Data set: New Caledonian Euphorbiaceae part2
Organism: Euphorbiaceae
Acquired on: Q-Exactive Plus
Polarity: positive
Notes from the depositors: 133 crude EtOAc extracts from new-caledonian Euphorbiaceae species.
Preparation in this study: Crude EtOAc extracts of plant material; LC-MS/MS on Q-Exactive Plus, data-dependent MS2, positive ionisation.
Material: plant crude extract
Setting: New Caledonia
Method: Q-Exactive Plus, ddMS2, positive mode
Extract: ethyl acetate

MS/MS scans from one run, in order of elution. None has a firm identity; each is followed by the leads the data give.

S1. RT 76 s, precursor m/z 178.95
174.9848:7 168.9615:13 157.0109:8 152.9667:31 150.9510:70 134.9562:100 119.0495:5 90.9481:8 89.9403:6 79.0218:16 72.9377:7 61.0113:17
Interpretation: Likely inorganic or metal-containing ion.

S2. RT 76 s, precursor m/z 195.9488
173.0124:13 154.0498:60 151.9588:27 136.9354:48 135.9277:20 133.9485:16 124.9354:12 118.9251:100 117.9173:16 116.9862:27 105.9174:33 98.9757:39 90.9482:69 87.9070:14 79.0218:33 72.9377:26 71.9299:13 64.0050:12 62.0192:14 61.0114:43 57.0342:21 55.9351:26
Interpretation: Likely inorganic or metal-containing ion.

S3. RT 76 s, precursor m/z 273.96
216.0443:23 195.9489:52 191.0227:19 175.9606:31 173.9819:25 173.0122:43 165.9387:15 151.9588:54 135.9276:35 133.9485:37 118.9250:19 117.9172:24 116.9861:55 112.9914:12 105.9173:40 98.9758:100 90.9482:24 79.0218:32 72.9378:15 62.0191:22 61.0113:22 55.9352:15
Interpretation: Likely inorganic or metal-containing ion.

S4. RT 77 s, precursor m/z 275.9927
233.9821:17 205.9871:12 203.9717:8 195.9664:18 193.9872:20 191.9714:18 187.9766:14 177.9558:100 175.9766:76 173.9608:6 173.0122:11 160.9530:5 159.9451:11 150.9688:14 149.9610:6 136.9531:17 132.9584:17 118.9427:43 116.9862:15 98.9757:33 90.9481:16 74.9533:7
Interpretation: Likely inorganic or metal-containing ion.

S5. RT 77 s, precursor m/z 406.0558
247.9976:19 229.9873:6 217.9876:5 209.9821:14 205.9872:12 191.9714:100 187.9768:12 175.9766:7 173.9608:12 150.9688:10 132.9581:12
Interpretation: Likely inorganic or metal-containing ion.

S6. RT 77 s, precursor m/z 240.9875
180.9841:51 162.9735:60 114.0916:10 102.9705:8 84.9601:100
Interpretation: Likely inorganic or metal-containing ion.

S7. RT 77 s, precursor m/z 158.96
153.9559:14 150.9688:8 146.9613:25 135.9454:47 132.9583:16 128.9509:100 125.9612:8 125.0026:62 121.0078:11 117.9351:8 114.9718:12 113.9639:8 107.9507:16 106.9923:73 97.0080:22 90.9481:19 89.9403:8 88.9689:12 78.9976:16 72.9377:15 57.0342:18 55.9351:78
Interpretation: Likely inorganic or metal-containing ion.

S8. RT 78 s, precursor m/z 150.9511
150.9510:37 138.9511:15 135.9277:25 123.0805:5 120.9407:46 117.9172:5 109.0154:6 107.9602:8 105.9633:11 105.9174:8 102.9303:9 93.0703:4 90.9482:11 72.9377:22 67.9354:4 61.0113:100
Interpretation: Likely inorganic or metal-containing ion. This scan alone may not settle the call.

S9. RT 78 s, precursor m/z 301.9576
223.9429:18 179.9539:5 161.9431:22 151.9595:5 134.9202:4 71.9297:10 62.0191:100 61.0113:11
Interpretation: Likely inorganic or metal-containing ion.

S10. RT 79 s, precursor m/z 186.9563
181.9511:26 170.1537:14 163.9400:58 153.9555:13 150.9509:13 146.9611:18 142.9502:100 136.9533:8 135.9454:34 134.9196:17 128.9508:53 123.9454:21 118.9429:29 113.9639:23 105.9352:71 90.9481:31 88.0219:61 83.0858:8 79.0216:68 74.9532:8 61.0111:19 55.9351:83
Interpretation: Likely inorganic or metal-containing ion.

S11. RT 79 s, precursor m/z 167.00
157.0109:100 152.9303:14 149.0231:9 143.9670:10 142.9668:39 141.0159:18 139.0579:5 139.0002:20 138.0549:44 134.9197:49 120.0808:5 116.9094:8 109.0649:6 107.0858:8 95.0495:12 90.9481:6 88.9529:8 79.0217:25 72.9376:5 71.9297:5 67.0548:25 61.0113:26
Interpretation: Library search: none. Formula: undetermined.

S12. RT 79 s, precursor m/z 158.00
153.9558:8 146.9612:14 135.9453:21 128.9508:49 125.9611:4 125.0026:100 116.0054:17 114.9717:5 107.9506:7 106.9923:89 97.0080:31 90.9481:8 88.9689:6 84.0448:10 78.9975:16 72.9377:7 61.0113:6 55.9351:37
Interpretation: Likely inorganic or metal-containing ion.

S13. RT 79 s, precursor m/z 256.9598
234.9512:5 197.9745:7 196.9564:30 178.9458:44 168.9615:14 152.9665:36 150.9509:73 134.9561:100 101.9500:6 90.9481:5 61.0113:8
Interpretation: Likely inorganic or metal-containing ion.

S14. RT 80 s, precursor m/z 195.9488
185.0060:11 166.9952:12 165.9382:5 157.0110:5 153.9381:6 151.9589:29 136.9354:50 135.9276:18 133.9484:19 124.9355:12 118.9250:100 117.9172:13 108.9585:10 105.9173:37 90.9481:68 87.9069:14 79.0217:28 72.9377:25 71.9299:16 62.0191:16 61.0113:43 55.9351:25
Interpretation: Likely inorganic or metal-containing ion.

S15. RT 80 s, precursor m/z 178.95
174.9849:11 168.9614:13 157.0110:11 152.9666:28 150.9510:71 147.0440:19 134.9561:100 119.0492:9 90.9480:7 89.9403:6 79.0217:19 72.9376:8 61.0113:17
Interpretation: Likely inorganic or metal-containing ion.

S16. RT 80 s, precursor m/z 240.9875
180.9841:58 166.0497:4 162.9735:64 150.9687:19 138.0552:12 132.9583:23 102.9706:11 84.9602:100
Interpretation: Likely inorganic or metal-containing ion.

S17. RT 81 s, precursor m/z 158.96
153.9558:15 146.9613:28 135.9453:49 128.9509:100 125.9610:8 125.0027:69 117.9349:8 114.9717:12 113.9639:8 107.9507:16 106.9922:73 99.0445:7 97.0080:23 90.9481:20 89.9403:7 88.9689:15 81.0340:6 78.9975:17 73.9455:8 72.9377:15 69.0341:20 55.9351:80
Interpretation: Likely inorganic or metal-containing ion.

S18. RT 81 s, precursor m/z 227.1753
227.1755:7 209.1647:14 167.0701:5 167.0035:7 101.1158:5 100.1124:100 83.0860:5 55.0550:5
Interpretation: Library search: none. Formula: undetermined. Small ions: 100.1124 C6H14N+, 55.0550 C4H7+.

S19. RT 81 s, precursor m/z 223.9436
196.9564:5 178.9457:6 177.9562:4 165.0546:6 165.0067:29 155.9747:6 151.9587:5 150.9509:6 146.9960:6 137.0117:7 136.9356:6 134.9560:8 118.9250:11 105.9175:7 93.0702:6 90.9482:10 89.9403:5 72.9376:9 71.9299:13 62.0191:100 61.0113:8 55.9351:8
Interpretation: Likely inorganic or metal-containing ion.

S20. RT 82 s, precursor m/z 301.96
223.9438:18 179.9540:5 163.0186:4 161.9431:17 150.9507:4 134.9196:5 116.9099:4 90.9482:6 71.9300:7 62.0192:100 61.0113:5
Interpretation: Likely inorganic or metal-containing ion.

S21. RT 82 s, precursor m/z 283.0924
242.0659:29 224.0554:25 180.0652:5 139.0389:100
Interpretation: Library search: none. Formula: undetermined.

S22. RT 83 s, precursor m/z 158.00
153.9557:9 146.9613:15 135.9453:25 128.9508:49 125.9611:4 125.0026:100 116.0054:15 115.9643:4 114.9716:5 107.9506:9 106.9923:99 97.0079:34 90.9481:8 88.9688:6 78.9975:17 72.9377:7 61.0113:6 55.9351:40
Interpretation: Likely inorganic or metal-containing ion.
